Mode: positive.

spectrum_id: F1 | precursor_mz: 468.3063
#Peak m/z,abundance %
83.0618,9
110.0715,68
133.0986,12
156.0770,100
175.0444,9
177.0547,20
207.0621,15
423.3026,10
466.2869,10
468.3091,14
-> Best ion formula, uncertain: C24H42N3O6+. Class: Carboxylic acids and derivatives. Confidence 0.80. Retention time: 4.3 min.
Peaks:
  110.0715 C5H8N3+
  156.0770 C6H10N3O2+
  177.0547 C10H9O3+
  207.0621 C6H11N2O6+
  468.3091 C24H42N3O6+ (precursor)

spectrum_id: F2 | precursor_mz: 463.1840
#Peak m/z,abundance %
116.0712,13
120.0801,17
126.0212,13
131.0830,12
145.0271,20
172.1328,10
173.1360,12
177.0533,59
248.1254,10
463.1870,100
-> [M+Na]+ of C24H28N2O6; best candidate, uncertain: Diferuloyl putrescine, COc1cc(C=CC(=O)NCCCCNC(=O)C=Cc2ccc(O)c(OC)c2)ccc1O. Another ion of the same compound would help confirm this. Confidence 0.53. Retention time: 4.4 min.
Peaks:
  116.0712 C5H10NO2+
  120.0801 C8H10N+
  172.1328 C9H18NO2+
  177.0533 C8H10NaO3+
  248.1254 C12H19NNaO3+
  463.1870 C24H28N2NaO6+ (precursor)

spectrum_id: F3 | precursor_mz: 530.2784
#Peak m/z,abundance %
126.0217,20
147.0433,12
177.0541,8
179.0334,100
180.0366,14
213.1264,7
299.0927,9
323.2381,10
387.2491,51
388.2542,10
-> Best ion formula, uncertain: C26H44NO8S+. A better scan would help confirm this. Confidence 0.70. Retention time: 4.4 min.
Peaks:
  147.0433 C9H7O2+
  177.0541 C10H9O3+
  179.0334 C9H7O4+
  213.1264 C15H17O+
  323.2381 C23H31O+

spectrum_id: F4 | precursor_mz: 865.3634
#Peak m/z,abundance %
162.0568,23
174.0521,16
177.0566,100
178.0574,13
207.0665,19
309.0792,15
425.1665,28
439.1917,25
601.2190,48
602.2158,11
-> Ion C47H53N4O12+, likely [M+H]+ of C47H52N4O12; structure open. A better scan would help confirm this. Confidence 0.86. Retention time: 4.5 min.
Peaks:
  177.0566 C13H7N+•
  309.0792 C6H17N2O12+

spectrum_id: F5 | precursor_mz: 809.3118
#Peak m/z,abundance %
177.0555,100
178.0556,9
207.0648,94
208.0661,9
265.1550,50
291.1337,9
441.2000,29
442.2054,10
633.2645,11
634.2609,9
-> Best ion formula, uncertain: C41H49N2O15+. Confidence 0.85. Retention time: 4.5 min.
Peaks:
  177.0555 C10H9O3+
  207.0648 C11H11O4+
  265.1550 C14H21N2O3+
  291.1337 C15H19N2O4+
  633.2645 C31H41N2O12+

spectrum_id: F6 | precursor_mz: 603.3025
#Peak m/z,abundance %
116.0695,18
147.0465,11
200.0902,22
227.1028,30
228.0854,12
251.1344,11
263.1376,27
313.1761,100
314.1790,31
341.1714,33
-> Ion C30H43N4O9+, likely [M+H]+ of C30H42N4O9; structure open. A better scan would help confirm this. Confidence 0.88. Retention time: 4.5 min.
Peaks:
  200.0902 C7H12N4O3+•
  227.1028 C10H15N2O4+
  251.1344 C8H19N4O5+
  263.1376 C14H19N2O3+
  313.1761 C15H25N2O5+
  341.1714 C16H25N2O6+

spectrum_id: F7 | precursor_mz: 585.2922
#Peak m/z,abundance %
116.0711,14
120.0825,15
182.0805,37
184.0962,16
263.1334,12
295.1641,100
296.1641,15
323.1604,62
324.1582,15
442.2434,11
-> Ion C30H41N4O8+, likely [M+H]+ of C30H40N4O8; structure open. A better scan would help confirm this. Confidence 0.71. Retention time: 4.6 min.
Peaks:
  116.0711 C5H10NO2+
  182.0805 C9H12NO3+
  184.0962 C9H14NO3+
  295.1641 C15H23N2O4+
  296.1641 C19H22NO2+
  323.1604 C16H23N2O5+
  442.2434 C22H36NO8+

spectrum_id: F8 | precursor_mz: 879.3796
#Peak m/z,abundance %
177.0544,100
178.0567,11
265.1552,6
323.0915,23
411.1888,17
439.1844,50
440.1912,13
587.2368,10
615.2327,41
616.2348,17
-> Ion C48H55N4O12+, likely [M+H]+ of C48H54N4O12; structure open. Confidence 0.74. Retention time: 4.7 min.
Peaks:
  177.0544 C10H9O3+
  265.1552 C14H21N2O3+
  411.1888 C18H27N4O7+
  440.1912 C21H30NO9+

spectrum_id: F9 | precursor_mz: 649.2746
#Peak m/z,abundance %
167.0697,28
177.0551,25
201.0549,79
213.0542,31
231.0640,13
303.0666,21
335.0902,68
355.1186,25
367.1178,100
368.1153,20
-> Ion C35H41N2O10+, likely [M+H]+ of C35H40N2O10; structure open. Confidence 0.84. Retention time: 4.7 min.
Peaks:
  167.0697 C9H11O3+
  177.0551 C10H9O3+
  201.0549 C12H9O3+
  213.0542 C13H9O3+
  231.0640 C13H11O4+
  303.0666 C19H11O4+
  335.0902 C20H15O5+
  355.1186 C20H19O6+
  367.1178 C21H19O6+
  368.1153 C23H16N2O3+•
Possible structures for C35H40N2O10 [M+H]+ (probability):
  COc1cc(C=CC(=O)NCCCCNC(=O)C=Cc2cc(OC)c3c(c2)C(CO)C(c2cc(OC)c(O)c(OC)c2)O3)ccc1O (in silico), p=0.10
  none of these, p=0.90

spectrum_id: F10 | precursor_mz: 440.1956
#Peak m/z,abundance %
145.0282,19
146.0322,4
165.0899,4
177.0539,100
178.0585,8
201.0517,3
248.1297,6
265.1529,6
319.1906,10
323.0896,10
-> Reads as metal adduct ion. Confidence 0.59. Retention time: 4.7 min.

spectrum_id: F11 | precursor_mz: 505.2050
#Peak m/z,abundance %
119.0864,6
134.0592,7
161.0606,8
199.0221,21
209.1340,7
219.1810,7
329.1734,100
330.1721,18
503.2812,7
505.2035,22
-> Best ion formula, uncertain: C24H34NaO10+. Confidence 0.53. Retention time: 4.8 min.
Peaks:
  119.0864 C9H11+
  161.0606 C10H9O2+
  199.0221 C6H8NaO6+
  329.1734 C18H26NaO4+
  505.2035 C24H34NaO10+ (precursor)

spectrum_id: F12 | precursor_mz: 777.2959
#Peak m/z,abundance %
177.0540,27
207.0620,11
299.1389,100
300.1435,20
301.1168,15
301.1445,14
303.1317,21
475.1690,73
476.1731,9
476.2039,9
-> Best ion formula, uncertain: C39H45N4O13+. A better scan would help confirm this. Confidence 0.72. Retention time: 4.9 min.
Peaks:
  177.0540 C10H9O3+
  207.0620 C6H11N2O6+
  299.1389 C17H19N2O3+
  301.1168 C16H17N2O4+
  476.2039 C23H30N3O8+

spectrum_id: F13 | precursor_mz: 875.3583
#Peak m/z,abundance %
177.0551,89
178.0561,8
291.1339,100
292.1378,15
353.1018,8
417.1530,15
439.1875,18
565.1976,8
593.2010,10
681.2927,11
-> Best ion formula, uncertain: C46H55N2O15+. Confidence 0.53. Retention time: 4.9 min.
Peaks:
  177.0551 C10H9O3+
  291.1339 C15H19N2O4+
  439.1875 C24H27N2O6+
  565.1976 C33H29N2O7+

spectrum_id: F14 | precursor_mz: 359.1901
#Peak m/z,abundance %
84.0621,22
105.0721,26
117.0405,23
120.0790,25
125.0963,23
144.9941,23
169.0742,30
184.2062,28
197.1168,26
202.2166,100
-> Low-mass fragments fit 125.0963 C8H13O+. Retention time: 4.9 min.

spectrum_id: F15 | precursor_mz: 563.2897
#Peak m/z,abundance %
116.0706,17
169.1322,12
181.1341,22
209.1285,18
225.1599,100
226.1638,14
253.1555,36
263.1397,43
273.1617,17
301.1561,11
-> Best ion formula, uncertain: C28H43N4O6S+. Confidence 0.53. Retention time: 4.9 min.
Peaks:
  116.0706 C5H10NO2+
  181.1341 C10H17N2O+
  209.1285 C11H17N2O2+
  225.1599 C12H21N2O2+
  253.1555 C13H21N2O3+
  263.1397 C14H19N2O3+
  273.1617 C13H25N2O2S+
  301.1561 C17H21N2O3+

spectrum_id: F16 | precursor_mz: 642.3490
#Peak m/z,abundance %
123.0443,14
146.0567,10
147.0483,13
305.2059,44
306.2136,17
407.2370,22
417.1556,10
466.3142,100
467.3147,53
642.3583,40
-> Best ion formula, uncertain: C32H52NO12+. A better scan would help confirm this. Confidence 0.79. Retention time: 5.0 min.
Peaks:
  123.0443 C7H7O2+
  467.3147 C30H43O4+

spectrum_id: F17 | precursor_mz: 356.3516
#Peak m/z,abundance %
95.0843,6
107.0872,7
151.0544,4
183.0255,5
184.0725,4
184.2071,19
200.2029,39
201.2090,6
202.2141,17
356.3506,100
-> Best ion formula, uncertain: C22H46NO2+. A better scan would help confirm this. Retention time: 5.0 min.

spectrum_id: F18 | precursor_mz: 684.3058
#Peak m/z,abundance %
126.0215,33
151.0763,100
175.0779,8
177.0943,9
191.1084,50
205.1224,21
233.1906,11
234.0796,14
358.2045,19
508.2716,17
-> Best ion formula, uncertain: C33H50NO12S+. Confidence 0.58. Retention time: 5.1 min.
Peaks:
  126.0215 C2H8NO3S+
  151.0763 C9H11O2+
  175.0779 C8H15O2S+
  177.0943 C8H17O2S+
  205.1224 C13H17O2+
  233.1906 C16H25O+
  234.0796 C9H16NO4S+
  358.2045 C18H32NO4S+
  508.2716 C27H42NO6S+
Possible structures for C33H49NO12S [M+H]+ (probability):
  CC(=CCCC1(C)CCc2cc(OC3OC(C(=O)O)C(O)C(O)C3O)c(C)c(C)c2O1)CCC=C(C)CCC(=O)NCCS(=O)(=O)O (in silico), p=0.14
  none of these, p=0.86

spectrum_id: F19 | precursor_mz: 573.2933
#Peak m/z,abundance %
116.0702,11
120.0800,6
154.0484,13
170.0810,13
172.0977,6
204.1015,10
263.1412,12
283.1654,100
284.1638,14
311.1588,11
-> Best ion formula, uncertain: C29H41N4O8+. A better scan would help confirm this. Confidence 0.77. Retention time: 5.1 min.
Peaks:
  116.0702 C5H10NO2+
  120.0800 C8H10N+
  154.0484 C5H6N4O2+•
  170.0810 C8H12NO3+
  172.0977 C8H14NO3+
  204.1015 C12H14NO2+
  263.1412 C17H17N3+•
  283.1654 C14H23N2O4+
  284.1638 C18H22NO2+
  311.1588 C15H23N2O5+

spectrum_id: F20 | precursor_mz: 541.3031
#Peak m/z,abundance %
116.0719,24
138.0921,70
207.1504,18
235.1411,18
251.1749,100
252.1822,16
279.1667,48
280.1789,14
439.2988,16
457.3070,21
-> Best ion formula, uncertain: C29H41N4O6+. A better scan would help confirm this. Confidence 0.71. Retention time: 5.1 min.
Peaks:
  138.0921 C8H12NO+
  207.1504 C12H19N2O+
  235.1411 C8H19N4O4+
  251.1749 C14H23N2O2+
  252.1822 C14H24N2O2+•
  279.1667 C10H23N4O5+
  280.1789 C15H24N2O3+•
  457.3070 C27H41N2O4+ (loss of C2N2O2)

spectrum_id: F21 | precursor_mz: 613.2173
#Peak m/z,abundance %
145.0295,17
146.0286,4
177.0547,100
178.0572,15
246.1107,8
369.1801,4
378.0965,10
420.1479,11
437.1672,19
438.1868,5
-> Best ion formula, uncertain: C34H33N2O9+. Confidence 0.63. Retention time: 5.2 min.
Peaks:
  177.0547 C10H9O3+
  378.0965 C21H16NO6+
  420.1479 C27H20N2O3+•
  437.1672 C31H21N2O+
  438.1868 C32H24NO+

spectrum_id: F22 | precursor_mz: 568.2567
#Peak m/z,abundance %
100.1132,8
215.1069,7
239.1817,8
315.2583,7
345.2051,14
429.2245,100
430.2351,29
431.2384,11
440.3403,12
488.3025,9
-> Ion C26H43NNaO9S+, likely [M+Na]+ of C26H43NO9S; structure open. Another ion of the same compound would help confirm this. Confidence 0.78. Retention time: 5.3 min.
Peaks:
  429.2245 C23H34NaO6+

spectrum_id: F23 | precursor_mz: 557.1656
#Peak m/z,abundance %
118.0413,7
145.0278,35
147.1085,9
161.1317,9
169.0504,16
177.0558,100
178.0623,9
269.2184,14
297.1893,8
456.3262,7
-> Best ion formula, uncertain: C28H29O12+. Retention time: 5.3 min.

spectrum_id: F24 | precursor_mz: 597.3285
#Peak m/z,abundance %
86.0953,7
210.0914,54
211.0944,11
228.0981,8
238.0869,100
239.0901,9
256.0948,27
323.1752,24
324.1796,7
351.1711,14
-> Best ion formula, uncertain: C32H45N4O7+. Another ion of the same compound would help confirm this. Confidence 0.75. Retention time: 5.4 min.
Peaks:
  210.0914 C14H12NO+
  228.0981 C9H14N3O4+
  238.0869 C15H12NO2+
  323.1752 C20H23N2O2+
  351.1711 C21H23N2O3+

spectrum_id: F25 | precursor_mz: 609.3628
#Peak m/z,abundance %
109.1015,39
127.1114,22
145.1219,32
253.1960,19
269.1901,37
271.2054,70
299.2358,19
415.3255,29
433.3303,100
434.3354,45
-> Ion C33H53O10+, likely [M+H]+ of C33H52O10; structure open. Class: Steroids and steroid derivatives. Confidence 0.79. Retention time: 5.5 min.
Peaks:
  109.1015 C8H13+
  127.1114 C8H15O+
  145.1219 C8H17O2+
  253.1960 C19H25+
  269.1901 C19H25O+
  271.2054 C19H27O+
  299.2358 C21H31O+
  433.3303 C27H45O4+

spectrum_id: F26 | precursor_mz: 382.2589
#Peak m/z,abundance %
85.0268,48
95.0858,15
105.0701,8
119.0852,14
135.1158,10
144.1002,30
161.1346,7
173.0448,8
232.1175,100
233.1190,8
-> Composition C21H36NO5+; not identified further. A better scan would help confirm this. Confidence 0.94. Retention time: 5.5 min.
Peaks:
  95.0858 C7H11+
  105.0701 C8H9+
  119.0852 C9H11+
  173.0448 C7H9O5+
  232.1175 C10H18NO5+

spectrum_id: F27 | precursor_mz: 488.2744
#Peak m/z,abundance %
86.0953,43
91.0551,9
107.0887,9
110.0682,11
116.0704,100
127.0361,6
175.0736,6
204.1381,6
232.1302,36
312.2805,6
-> Ion C26H38N3O6+, likely [M+H]+ of C26H37N3O6; structure open. Class: Carboxylic acids and derivatives. A better scan would help confirm this. Confidence 0.72. Retention time: 5.7 min.
Peaks:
  91.0551 C7H7+
  116.0704 C5H10NO2+
  204.1381 C13H18NO+
  232.1302 C9H18N3O4+

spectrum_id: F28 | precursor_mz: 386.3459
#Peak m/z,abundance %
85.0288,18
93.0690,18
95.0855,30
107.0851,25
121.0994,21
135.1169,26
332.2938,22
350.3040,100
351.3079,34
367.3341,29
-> Low-mass fragments fit 135.1169 C10H15+, 107.0851 C8H11+, 95.0855 C7H11+, 93.0690 C7H9+, 85.0288 C4H5O2+. Retention time: 5.7 min.

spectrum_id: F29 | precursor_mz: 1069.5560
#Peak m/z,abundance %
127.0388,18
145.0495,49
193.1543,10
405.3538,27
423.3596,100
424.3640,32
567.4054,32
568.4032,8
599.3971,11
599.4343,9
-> Composition C54H85O21+; not identified further. Retention time: 5.7 min.

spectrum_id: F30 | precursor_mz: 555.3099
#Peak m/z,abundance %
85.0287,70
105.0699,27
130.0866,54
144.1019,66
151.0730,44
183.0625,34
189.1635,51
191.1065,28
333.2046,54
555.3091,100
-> Low-mass fragments fit 130.0866 C6H12NO2+, 105.0699 C8H9+, 85.0287 C4H5O2+. Retention time: 5.8 min.

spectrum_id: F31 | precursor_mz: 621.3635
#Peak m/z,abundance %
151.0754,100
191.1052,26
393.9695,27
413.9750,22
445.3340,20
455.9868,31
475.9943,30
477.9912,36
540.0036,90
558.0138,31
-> Composition C34H53O10+; not identified further. A better scan would help confirm this. Much of the strong signal is not assigned to this ion. Retention time: 6.0 min.

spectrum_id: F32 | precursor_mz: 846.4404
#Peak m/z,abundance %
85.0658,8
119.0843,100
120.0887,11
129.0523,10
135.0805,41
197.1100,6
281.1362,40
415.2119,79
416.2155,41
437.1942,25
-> Best ion formula, uncertain: C48H64NO12+. Another ion of the same compound would help confirm this. Confidence 0.74. Retention time: 6.0 min.
Peaks:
  85.0658 C5H9O+
  135.0805 C9H11O+
  415.2119 C24H31O6+
  416.2155 C31H28O+•
  437.1942 C26H29O6+

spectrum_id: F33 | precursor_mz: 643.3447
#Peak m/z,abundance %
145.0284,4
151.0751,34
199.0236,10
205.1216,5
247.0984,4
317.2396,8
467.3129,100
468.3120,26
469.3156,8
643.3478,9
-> Ion C34H52NaO10+, likely [M+Na]+ of C34H52O10; structure open. Confidence 0.82. Retention time: 6.0 min.
Peaks:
  151.0751 C9H11O2+
  199.0236 C8H7O6+
  205.1216 C13H17O2+
  467.3129 C28H44NaO4+
  643.3478 C34H52NaO10+ (precursor)

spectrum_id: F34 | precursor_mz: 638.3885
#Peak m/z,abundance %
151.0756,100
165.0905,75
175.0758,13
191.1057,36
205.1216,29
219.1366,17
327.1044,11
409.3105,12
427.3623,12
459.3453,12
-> Best ion formula, uncertain: C34H56NO10+. Confidence 0.75. Retention time: 6.0 min.
Peaks:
  151.0756 C9H11O2+
  165.0905 C10H13O2+
  175.0758 C11H11O2+
  191.1057 C12H15O2+
  205.1216 C13H17O2+
  409.3105 C28H41O2+
  459.3453 C29H47O4+

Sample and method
Source: Mus musculus
Mass spectrometer: maXis
Preparation in this study: Fecal extracts analysed by LC-MS/MS on a maXis qTOF instrument; solvent blanks were run between samples.
Study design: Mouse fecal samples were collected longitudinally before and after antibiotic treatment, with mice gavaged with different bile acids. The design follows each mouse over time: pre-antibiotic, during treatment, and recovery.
Time: 48 hours
Method: maXis qTOF, LC-MS/MS
Material: feces
Treatment: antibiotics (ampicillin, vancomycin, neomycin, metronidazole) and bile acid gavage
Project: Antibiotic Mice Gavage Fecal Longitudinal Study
